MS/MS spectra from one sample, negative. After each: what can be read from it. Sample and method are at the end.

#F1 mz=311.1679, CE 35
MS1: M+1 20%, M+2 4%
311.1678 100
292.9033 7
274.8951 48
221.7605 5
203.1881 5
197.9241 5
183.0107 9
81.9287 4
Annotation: Best ion formula, uncertain: C17H27O3S-. This scan alone may not settle the call. Retention 23.1 min.

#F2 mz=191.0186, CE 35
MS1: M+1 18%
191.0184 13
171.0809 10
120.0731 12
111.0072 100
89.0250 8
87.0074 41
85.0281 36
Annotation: Composition C6H7O7-; not identified further. This scan alone may not settle the call. Retention 23.2 min.

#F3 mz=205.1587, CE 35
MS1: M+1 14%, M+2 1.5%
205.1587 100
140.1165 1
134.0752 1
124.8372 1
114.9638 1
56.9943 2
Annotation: Best ion formula, uncertain: C14H21O-. Retention 23.2 min.

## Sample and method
Organism: Mus musculus
Instrument: Thermo Q Exactive Orbitrap
Sample metadata: material: placenta; genotype: wild type; method: HILIC, polarity switching, 13C-glucose tracing; chromatography: HILIC; SeQuant ZIC-HILIC (150 x 2.1mm,5um)
Title: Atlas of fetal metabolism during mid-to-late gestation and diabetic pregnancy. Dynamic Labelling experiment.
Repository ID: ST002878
